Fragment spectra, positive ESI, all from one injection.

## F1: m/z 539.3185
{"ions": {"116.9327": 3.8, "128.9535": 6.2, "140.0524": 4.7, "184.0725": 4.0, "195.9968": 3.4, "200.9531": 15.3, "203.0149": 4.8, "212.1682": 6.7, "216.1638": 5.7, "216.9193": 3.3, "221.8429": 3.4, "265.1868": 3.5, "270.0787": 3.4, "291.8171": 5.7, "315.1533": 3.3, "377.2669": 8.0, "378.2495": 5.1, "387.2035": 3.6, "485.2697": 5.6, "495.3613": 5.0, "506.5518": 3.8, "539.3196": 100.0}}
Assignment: Precursor loses C6H10O5 to 377.2669. Formula: undetermined. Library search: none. RT = 382 s

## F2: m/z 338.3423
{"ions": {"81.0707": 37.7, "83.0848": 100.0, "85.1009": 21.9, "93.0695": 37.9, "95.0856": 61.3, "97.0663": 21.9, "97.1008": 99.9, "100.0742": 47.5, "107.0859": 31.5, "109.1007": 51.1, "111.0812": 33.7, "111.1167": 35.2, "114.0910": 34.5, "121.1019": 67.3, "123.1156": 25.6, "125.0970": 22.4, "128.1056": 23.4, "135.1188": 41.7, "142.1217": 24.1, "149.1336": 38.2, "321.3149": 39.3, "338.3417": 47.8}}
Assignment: Precursor loses NH3 to 321.3149. Peaks explained: 121.1019 C9H13+, 97.1008 C7H13+, 95.0856 C7H11+, 83.0848 C6H11+. Ion C22H44NO+, likely [M+H]+ of C22H43NO; structure open. Likely class: Fatty Acyls. RT = 384 s

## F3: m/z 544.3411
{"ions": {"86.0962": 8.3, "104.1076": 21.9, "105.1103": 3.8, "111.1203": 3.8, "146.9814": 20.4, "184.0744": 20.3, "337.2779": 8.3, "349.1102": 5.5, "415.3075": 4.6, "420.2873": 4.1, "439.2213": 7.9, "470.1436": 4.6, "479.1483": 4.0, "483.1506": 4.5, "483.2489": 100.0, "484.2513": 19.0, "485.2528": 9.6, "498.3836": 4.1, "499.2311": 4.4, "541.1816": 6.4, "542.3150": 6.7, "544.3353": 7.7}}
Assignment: Tentative composition C28H51NO7P+. Much of the strong signal is not assigned to this ion. RT = 364 s

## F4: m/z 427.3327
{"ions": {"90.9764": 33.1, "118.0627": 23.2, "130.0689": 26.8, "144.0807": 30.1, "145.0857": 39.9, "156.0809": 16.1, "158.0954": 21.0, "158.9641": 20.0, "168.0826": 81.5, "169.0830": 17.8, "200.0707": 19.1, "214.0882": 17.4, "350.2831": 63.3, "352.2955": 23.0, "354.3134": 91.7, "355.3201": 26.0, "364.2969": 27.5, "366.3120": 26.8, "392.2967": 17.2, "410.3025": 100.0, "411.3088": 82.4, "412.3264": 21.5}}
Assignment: Precursor loses H2O + NH3 to 392.2967. The ion is C27H43N2O2+. This scan alone may not settle the call. RT = 386 s

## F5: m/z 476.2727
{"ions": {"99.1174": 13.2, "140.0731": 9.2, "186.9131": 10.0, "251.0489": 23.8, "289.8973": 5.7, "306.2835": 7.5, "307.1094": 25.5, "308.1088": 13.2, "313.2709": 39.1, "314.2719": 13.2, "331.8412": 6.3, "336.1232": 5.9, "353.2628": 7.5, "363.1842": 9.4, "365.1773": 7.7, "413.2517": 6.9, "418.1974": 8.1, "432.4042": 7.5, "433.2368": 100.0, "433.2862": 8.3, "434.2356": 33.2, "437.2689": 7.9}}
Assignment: Fragment formulas: 418.1974 C17H34NNaO7P+, 99.1174 C7H15+. Tentative composition C21H44NNaO7P+. RT = 370 s

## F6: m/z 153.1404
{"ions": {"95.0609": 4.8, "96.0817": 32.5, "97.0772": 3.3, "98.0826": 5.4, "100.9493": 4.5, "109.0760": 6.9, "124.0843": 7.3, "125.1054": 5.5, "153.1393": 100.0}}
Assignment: Precursor loses C4H8 to 97.0772. By mass alone: 109.0760 C6H9N2+, 95.0609 C5H7N2+. Formula: undetermined. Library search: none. RT = 387 s

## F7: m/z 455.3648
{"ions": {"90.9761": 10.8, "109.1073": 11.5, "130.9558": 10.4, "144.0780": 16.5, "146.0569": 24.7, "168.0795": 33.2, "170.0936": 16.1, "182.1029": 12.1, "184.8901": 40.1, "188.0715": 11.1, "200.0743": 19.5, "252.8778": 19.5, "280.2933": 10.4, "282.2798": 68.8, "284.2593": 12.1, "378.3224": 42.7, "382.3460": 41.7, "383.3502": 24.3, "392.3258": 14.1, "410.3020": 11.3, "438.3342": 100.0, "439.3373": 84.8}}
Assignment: Tentative composition C29H47N2O2+. This scan alone may not settle the call. RT = 398 s

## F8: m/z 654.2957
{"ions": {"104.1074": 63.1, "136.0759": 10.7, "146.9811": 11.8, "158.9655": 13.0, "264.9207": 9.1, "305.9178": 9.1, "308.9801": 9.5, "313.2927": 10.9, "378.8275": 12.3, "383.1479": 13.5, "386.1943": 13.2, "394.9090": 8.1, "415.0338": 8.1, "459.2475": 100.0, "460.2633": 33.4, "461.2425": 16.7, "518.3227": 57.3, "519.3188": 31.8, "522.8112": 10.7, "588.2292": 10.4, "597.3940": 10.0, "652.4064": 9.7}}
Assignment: By mass alone: 136.0759 C8H10NO+, 104.1074 C5H14NO+. Formula: undetermined. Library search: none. RT = 373 s

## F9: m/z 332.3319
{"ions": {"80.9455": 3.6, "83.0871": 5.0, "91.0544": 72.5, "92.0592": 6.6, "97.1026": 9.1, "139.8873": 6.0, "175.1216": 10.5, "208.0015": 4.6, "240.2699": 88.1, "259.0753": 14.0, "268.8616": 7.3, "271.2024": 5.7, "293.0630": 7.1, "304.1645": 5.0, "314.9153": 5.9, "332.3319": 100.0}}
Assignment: Tentatively Benzyl-dimethyl-tetradecylammonium, CCCCCCCCCCCCCC[N+](C)(C)Cc1ccccc1 or a related isomer (C23H42N, [M]+). This scan alone may not settle the call. RT = 372 s.
Ranked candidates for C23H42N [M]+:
- Benzyl-dimethyl-tetradecylammonium, CCCCCCCCCCCCCC[N+](C)(C)Cc1ccccc1 (52%)
- benzyl-dodecyl-methyl-propylazanium, CCCCCCCCCCCC[N+](C)(CCC)Cc1ccccc1 (8%)
- none of these (40%)

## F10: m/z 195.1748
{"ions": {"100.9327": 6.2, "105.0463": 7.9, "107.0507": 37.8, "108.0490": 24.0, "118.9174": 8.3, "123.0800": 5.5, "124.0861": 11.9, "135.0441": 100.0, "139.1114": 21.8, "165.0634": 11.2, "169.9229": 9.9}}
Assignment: Precursor loses C4H8 to 139.1114. The ion is C13H23O+. This scan alone may not settle the call. Much of the strong signal is not assigned to this ion. RT = 372 s

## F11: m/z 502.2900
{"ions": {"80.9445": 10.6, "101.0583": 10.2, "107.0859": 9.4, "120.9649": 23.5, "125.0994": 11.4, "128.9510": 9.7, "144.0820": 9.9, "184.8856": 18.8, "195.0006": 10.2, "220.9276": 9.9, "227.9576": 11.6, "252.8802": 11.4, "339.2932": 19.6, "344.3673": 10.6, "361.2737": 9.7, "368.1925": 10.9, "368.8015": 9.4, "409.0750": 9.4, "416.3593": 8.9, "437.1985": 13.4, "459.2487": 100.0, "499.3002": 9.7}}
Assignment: Peaks explained: 459.2487 C21H41NaO7P+, 107.0859 C8H11+. Tentatively the lipid LPE 18:1 (C23H46NO7P, [M+Na]+). RT = 378 s

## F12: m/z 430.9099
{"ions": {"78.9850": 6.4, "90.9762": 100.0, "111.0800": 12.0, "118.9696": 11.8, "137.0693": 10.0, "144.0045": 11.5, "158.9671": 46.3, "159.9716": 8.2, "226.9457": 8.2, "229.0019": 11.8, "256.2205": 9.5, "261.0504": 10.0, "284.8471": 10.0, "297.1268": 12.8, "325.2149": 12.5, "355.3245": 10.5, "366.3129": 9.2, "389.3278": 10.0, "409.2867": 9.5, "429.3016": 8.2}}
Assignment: Reads as inorganic or metal-containing ion. This scan alone may not settle the call. RT = 389 s

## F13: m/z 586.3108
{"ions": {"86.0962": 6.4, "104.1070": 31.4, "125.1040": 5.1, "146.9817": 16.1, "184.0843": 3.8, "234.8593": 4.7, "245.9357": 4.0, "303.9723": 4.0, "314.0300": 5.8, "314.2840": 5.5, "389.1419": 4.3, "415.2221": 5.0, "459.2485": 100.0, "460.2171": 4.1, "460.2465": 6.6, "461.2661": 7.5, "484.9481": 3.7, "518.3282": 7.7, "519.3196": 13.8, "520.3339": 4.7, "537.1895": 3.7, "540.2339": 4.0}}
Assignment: By mass alone: 104.1070 C5H14NO+, 86.0962 C5H12N+. Formula: undetermined. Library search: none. RT = 372 s

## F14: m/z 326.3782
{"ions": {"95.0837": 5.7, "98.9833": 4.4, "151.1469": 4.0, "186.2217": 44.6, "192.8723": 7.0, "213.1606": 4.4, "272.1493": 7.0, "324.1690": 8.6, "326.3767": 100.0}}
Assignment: Tentatively Didecyl-dimethylammonium, CCCCCCCCCC[N+](C)(C)CCCCCCCCCC or a related isomer (C22H48N, [M]+). Likely class: Organonitrogen compounds. RT = 380 s.
Ranked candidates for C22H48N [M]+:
- Didecyl-dimethylammonium, CCCCCCCCCC[N+](C)(C)CCCCCCCCCC (62%)
- none of these (38%)

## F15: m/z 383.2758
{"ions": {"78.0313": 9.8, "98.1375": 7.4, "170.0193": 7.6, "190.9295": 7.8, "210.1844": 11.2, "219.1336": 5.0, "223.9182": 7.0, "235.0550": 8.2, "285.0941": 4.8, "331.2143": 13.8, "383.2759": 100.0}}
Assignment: Tentative composition C20H40NaO5+. Another ion of the same compound would help confirm this. RT = 377 s

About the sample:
Source: Gardnerella vaginalis
MS platform: maXis
Method: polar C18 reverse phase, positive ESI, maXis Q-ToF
Medium: fecal culture medium with bile salts
Material: bacterial culture
Extract: methanol
Strain: Gardnerella vaginalis JCP8151A
Time: 72 h anaerobic incubation
Project: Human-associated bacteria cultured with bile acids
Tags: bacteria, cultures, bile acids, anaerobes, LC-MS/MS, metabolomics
